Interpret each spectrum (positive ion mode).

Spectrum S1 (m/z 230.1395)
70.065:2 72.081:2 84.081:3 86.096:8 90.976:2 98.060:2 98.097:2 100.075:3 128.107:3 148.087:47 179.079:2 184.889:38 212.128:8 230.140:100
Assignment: Ion C12H16N5+, likely [M+H]+ of C12H15N5; structure open. This scan alone may not settle the call. Observed at 5.9 min.
Fragment ions: 70.065 C4H8N+; 72.081 C4H10N+; 84.081 C5H10N+; 86.096 C5H12N+; 98.097 C6H12N+; 148.087 C8H10N3+ (C4H6N2 lost); 230.140 C12H16N5+ precursor

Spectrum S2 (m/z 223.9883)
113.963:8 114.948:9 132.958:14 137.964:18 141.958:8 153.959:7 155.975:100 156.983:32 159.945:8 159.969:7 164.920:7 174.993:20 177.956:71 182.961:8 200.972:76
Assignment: Reads as inorganic or metal-containing ion. Observed at 5.8 min.

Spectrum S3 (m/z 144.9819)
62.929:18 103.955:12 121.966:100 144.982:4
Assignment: Reads as inorganic or metal-containing ion. Observed at 6.0 min.

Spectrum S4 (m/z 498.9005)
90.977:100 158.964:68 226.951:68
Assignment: Probably not a sample metabolite as such: salt cluster ion, C7H3O10F6Na6+. Observed at 5.6 min.

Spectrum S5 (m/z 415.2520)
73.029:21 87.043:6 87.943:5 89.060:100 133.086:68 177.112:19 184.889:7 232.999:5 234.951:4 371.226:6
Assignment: [M+H]+ of C18H38O10, probably Nonaethylene glycol, OCCOCCOCCOCCOCCOCCOCCOCCOCCO. This scan alone may not settle the call. Observed at 5.9 min.
Chance of each structure for C18H38O10 [M+H]+: Nonaethylene glycol, OCCOCCOCCOCCOCCOCCOCCOCCOCCO 0.78; other 0.22
Fragment ions: 73.029 C3H5O2+; 87.043 C4H7O2+; 89.060 C4H9O2+ (*CCOCCO); 133.086 C6H13O3+ (*CCOCCOCCO); 177.112 C8H17O4+ (*CCOCCOCCOCCO); 371.226 C16H35O9+ (C2H4O lost)

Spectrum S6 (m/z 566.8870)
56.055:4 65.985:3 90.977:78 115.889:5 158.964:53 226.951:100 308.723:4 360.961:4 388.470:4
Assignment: Reads as inorganic or metal-containing ion. Observed at 5.9 min.

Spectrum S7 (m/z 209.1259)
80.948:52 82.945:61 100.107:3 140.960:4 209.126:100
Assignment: Ion formula C9H18N2NaO2+; adduct and structure open. Another ion of the same compound would help confirm this. Much of the strong signal is not assigned to this ion. Observed at 5.8 min.

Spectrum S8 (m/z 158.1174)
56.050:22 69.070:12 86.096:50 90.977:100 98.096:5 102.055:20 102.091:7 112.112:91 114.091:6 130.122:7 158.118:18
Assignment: Ion C8H16NO2+, likely [M+H]+ of C8H15NO2; structure open. Observed at 5.7 min.
Chance of each structure for C8H15NO2 [M+H]+: 2-(ethenylamino)-4-methylpentanoic acid, C=CNC(CC(C)C)C(=O)O 0.07; 2-methyl-4-(2-methylpropyl)-1,3-oxazolidin-5-one, CC(C)CC1NC(C)OC1=O 0.07; other 0.86
Fragment ions: 56.050 C3H6N+; 69.070 C5H9+ (C3H7NO2 lost); 86.096 C5H12N+ (C3H4O2 lost); 98.096 C6H12N+ (C2H4O2 lost); 102.055 C4H8NO2+ (C4H8 lost); 102.091 C5H12NO+ (C3H4O lost); 112.112 C7H14N+ (CH2O2 lost); 114.091 C6H12NO+ (C2H4O lost); 130.122 C7H16NO+ (CO lost); 158.118 C8H16NO2+ precursor

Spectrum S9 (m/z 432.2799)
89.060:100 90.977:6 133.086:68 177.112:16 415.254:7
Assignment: [M+NH4]+ of C18H38O10, probably Nonaethylene glycol, OCCOCCOCCOCCOCCOCCOCCOCCOCCO. Likely class: Organooxygen compounds. Observed at 5.9 min.
Chance of each structure for C18H38O10 [M+NH4]+: Nonaethylene glycol, OCCOCCOCCOCCOCCOCCOCCOCCOCCO 0.87; other 0.13
Fragment ions: 89.060 C4H9O2+ (*CCOCCO); 133.086 C6H13O3+ (*CCOCCOCCO); 177.112 C8H17O4+ (*CCOCCOCCOCCO); 415.254 C18H39O10+ (NH3 lost)

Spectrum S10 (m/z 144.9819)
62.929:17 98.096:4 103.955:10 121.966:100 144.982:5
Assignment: Reads as inorganic or metal-containing ion. Observed at 5.7 min.

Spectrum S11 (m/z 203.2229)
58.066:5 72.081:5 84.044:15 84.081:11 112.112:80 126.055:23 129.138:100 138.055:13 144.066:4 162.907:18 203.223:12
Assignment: Tentatively Spermine, NCCCNCCCCNCCCN (C10H26N4, [M+H]+). Observed at 5.8 min.

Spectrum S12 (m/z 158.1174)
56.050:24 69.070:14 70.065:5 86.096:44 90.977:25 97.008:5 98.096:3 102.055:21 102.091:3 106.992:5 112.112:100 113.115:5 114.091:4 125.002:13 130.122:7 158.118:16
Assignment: Ion C8H16NO2+, likely [M+H]+ of C8H15NO2; structure open. Likely class: Carboxylic acids and derivatives. Observed at 5.9 min.
Chance of each structure for C8H15NO2 [M+H]+: 2-(ethenylamino)-4-methylpentanoic acid, C=CNC(CC(C)C)C(=O)O 0.07; 2-methyl-4-(2-methylpropyl)-1,3-oxazolidin-5-one, CC(C)CC1NC(C)OC1=O 0.07; other 0.86
Fragment ions: 56.050 C3H6N+; 69.070 C5H9+ (C3H7NO2 lost); 70.065 C4H8N+ (C4H8O2 lost); 86.096 C5H12N+ (C3H4O2 lost); 102.055 C4H8NO2+ (C4H8 lost); 112.112 C7H14N+ (CH2O2 lost); 114.091 C6H12NO+ (C2H4O lost); 130.122 C7H16NO+ (CO lost); 158.118 C8H16NO2+ precursor

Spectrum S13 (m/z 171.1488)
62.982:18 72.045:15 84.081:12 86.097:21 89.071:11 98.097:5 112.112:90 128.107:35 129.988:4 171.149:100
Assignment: Ion C9H19N2O+, likely [M+H]+ of C9H18N2O; structure open. Observed at 5.7 min.
Fragment ions: 72.045 C3H6NO+ (C6H13N lost); 84.081 C5H10N+ (C4H9NO lost); 86.097 C5H12N+ (C4H7NO lost); 89.071 C3H9N2O+ (C6H10 lost); 98.097 C6H12N+ (C3H7NO lost); 112.112 C7H14N+ (C2H5NO lost); 128.107 C7H14NO+ (C2H5N lost); 171.149 C9H19N2O+ precursor

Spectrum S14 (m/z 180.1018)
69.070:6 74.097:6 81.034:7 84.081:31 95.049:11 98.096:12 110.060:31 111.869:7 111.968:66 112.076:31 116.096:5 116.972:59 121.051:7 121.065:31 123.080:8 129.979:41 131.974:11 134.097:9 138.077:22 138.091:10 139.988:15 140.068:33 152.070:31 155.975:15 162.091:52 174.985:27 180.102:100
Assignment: Ion C10H14NO2+, likely [M+H]+ of C10H13NO2; structure open. Observed at 6.0 min.

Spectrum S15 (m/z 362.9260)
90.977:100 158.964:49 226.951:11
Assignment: Probably not a sample metabolite as such: salt cluster ion, C5H5O10Na6+. Observed at 5.5 min.

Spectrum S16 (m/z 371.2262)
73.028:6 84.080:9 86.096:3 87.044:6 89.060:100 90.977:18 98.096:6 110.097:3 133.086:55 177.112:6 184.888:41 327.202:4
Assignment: [M+H]+ of C16H34O9, probably Octaethylene glycol, OCCOCCOCCOCCOCCOCCOCCOCCO. Likely class: Organooxygen compounds. Observed at 5.9 min.
Chance of each structure for C16H34O9 [M+H]+: Octaethylene glycol, OCCOCCOCCOCCOCCOCCOCCOCCO 0.87; other 0.13
Fragment ions: 73.028 C3H5O2+; 87.044 C4H7O2+; 89.060 C4H9O2+ (*CCOCCO); 133.086 C6H13O3+ (*CCOCCOCCO); 177.112 C8H17O4+ (*CCOCCOCCOCCO)

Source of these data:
Acquired on: Q Exactive
Study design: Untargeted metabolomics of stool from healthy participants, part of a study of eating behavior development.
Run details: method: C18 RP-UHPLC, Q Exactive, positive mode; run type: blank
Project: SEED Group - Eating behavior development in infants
